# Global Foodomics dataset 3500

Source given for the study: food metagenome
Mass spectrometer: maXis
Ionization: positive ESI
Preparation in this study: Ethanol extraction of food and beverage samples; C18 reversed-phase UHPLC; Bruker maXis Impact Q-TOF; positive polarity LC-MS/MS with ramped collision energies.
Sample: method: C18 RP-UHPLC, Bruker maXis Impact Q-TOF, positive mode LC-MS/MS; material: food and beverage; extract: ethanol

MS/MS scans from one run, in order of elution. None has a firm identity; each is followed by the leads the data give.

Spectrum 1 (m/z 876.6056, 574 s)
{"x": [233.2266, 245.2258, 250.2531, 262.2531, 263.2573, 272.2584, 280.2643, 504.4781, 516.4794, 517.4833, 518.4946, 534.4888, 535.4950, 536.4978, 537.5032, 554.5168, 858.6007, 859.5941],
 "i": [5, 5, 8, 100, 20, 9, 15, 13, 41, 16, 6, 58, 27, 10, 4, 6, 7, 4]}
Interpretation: A weak lead: Hex2Cer 34:2;O3, C46H85NO14, [M+H]+.
Assigned peaks: 233.2266 C17H29+ | 250.2531 C17H32N+ | 262.2531 C18H32N+ | 272.2584 C16H34NO2+ | 280.2643 C18H34NO+ | 504.4781 C33H62NO2+ | 516.4794 C34H62NO2+ | 518.4946 C34H64NO2+ | 534.4888 C34H64NO3+ | 554.5168 C34H68NO4+ | 858.6007 C46H84NO13+ (H2O lost)

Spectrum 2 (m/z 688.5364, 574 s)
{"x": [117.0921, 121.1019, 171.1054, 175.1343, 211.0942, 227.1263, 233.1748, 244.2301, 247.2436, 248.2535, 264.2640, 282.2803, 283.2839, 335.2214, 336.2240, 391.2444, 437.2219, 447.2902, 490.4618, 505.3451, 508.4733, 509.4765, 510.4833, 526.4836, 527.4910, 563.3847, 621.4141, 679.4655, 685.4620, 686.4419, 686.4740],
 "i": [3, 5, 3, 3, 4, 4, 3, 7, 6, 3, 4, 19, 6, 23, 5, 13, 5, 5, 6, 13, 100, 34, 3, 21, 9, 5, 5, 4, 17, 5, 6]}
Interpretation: A weak lead: HexCer 32:1;O3, C38H73NO9, [M+H]+.
Assigned peaks: 121.1019 C9H13+ | 247.2436 C18H31+ | 282.2803 C18H36NO+ | 490.4618 C32H60NO2+ | 508.4733 C32H62NO3+ | 526.4836 C32H64NO4+

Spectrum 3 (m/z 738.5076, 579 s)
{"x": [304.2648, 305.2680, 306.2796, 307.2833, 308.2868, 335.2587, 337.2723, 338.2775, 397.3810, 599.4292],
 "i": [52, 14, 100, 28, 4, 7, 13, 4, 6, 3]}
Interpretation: C41H73NO8P+; most likely C41H72NO8P as [M+H]+. No structure assigned. Class: Glycerophospholipids.
Assigned peaks: 304.2648 C20H34NO+ | 306.2796 C20H36NO+ | 335.2587 C21H35O3+
Candidates for C41H72NO8P [M+H]+, with the chance of each: CCC=CCC=CCC=CCCCCCCCC(=O)OCC(O)COP(=O)(O)OCCNC(=O)CCCCCCCC=CCC=CCCCCC (0.50) | other (0.50)

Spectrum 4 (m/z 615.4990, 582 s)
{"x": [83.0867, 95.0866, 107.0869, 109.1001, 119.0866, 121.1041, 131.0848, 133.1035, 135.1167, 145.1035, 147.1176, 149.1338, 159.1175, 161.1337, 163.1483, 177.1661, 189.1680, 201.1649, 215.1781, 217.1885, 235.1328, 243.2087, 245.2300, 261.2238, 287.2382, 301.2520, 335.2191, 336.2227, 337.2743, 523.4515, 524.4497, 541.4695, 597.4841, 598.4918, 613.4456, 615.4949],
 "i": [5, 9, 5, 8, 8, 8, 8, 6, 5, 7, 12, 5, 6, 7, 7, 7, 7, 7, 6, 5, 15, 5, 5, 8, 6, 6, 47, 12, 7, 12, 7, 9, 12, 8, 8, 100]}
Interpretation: Low-mass fragments fit 163.1483 C12H19+, 161.1337 C12H17+, 159.1175 C12H15+, 149.1338 C11H17+, 147.1176 C11H15+, 135.1167 C10H15+, 119.0866 C9H11+. No confident formula. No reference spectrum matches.

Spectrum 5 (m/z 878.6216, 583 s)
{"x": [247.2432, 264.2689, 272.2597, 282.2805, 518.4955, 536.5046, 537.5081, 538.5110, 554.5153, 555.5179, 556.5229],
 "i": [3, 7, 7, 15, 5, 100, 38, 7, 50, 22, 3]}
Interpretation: A weak lead: Hex2Cer 34:1;O3, C46H87NO14, [M+H]+.
Assigned peaks: 264.2689 C18H34N+ | 272.2597 C16H34NO2+ | 282.2805 C18H36NO+ | 518.4955 C34H64NO2+ | 536.5046 C34H66NO3+ | 554.5153 C34H68NO4+

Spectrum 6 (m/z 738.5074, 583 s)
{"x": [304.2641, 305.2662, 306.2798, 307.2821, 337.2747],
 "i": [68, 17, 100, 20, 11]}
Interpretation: Ion formula probably C41H73NO8P+. Class: Glycerophospholipids.
Assigned peaks: 304.2641 C20H34NO+ | 306.2798 C20H36NO+ | 337.2747 C21H37O3+

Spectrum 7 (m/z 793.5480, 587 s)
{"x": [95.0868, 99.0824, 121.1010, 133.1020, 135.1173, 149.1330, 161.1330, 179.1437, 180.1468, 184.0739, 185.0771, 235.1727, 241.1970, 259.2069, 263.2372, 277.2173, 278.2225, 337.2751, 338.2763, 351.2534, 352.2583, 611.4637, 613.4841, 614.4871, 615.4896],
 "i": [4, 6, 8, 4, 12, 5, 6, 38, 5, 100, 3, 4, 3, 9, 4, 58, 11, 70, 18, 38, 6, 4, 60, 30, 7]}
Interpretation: Neutral losses: C6H12O6 to 613.4841. Low-mass fragments fit 161.1330 C12H17+, 135.1173 C10H15+, 121.1010 C9H13+. No confident formula. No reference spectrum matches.

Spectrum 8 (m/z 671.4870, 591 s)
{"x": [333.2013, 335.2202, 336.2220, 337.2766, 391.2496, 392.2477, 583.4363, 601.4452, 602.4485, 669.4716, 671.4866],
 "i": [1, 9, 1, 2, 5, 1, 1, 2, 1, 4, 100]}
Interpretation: Ion formula probably C39H68NaO7+.
Assigned peaks: 335.2202 C18H32NaO4+ | 391.2496 C23H35O5+ | 601.4452 C35H62NaO6+ (C4H6O lost) | 671.4866 precursor

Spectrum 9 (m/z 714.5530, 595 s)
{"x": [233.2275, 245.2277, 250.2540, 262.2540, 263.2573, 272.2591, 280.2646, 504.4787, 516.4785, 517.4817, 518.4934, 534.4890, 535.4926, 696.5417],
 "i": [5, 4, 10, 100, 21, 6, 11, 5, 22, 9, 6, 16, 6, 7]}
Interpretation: A weak lead: HexCer 34:2;O3, C40H75NO9, [M+H]+.
Assigned peaks: 233.2275 C17H29+ | 245.2277 C18H29+ | 250.2540 C17H32N+ | 262.2540 C18H32N+ | 272.2591 C16H34NO2+ | 280.2646 C18H34NO+ | 504.4787 C33H62NO2+ | 516.4785 C34H62NO2+ | 518.4934 C34H64NO2+ | 534.4890 C34H64NO3+ | 696.5417 C40H74NO8+ (H2O lost)

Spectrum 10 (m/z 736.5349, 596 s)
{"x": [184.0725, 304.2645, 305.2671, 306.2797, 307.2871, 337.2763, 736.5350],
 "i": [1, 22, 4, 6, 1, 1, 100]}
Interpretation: A weak lead: HexCer 34:2;O3, C40H75NO9, [M+Na]+. A better scan would help confirm this.
Assigned peaks: 304.2645 C20H34NO+ | 306.2797 C20H36NO+ | 736.5350 precursor

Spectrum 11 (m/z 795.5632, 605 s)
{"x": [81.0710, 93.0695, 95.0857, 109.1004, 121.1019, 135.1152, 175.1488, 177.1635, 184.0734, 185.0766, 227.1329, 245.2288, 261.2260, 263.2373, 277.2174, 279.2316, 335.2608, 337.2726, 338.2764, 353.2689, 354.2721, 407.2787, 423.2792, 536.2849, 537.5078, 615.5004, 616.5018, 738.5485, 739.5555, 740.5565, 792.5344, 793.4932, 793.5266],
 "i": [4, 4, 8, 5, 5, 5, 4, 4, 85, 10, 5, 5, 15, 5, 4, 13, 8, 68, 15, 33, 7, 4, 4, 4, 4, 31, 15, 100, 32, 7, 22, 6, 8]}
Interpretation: Neutral losses: C6H12O6 to 615.5004. Low-mass fragments fit 95.0857 C7H11+. No confident formula. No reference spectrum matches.

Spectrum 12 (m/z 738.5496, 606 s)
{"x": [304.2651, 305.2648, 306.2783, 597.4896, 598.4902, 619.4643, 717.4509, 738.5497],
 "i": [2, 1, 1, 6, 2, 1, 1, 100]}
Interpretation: Ion formula probably C40H77NNaO9+. This ion alone may not settle the call.
Assigned peaks: 304.2651 C20H34NO+ | 306.2783 C18H37NNaO+ | 738.5497 precursor

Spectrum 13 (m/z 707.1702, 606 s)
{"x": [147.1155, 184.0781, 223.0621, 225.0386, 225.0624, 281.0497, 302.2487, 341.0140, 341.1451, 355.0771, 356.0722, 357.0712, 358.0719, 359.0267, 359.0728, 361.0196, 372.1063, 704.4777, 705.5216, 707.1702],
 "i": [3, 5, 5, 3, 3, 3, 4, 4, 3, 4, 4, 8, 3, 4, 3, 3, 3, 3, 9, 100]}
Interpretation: Reads as siloxane background ion. A better scan would help confirm this.

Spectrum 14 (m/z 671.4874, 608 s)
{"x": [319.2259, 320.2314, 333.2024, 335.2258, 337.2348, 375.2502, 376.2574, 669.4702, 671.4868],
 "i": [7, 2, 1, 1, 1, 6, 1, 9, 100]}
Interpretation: Ion formula probably C39H68NaO7+.

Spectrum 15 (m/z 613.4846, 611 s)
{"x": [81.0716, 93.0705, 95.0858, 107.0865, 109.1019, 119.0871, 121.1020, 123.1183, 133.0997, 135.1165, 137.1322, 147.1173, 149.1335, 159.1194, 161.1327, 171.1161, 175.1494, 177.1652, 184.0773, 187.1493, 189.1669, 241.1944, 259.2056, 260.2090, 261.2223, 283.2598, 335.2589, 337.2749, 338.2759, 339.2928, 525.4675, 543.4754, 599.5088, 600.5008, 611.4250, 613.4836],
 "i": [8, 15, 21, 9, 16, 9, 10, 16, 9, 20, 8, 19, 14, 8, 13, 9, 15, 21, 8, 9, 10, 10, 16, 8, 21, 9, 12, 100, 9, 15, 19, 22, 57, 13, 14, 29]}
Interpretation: C39H65O5+; most likely C39H64O5 as [M+H]+. No structure assigned. Class: Glycerolipids.
Assigned peaks: 93.0705 C7H9+ | 95.0858 C7H11+ | 107.0865 C8H11+ | 109.1019 C8H13+ | 121.1020 C9H13+ | 123.1183 C9H15+ | 135.1165 C10H15+ | 137.1322 C10H17+ | 147.1173 C11H15+ | 149.1335 C11H17+ | 161.1327 C12H17+ | 175.1494 C13H19+ | 177.1652 C13H21+ | 187.1493 C14H19+ | 259.2056 C18H27O+ | 261.2223 C18H29O+ | 335.2589 C21H35O3+ | 337.2749 C21H37O3+ | 525.4675 C36H61O2+ (C3H4O3 lost) | 613.4836 precursor

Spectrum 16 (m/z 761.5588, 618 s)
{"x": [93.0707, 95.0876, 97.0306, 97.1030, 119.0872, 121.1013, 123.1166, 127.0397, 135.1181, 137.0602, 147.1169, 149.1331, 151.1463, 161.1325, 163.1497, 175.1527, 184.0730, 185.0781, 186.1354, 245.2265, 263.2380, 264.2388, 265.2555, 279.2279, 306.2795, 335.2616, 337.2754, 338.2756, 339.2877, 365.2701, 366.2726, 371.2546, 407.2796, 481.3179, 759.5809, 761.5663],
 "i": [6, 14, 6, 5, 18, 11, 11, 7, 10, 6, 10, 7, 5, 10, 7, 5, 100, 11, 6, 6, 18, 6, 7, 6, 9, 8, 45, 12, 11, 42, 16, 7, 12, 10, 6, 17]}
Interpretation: Low-mass fragments fit 161.1325 C12H17+, 149.1331 C11H17+, 147.1169 C11H15+, 127.0397 C6H7O3+, 121.1013 C9H13+, 93.0707 C7H9+. No confident formula. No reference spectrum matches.
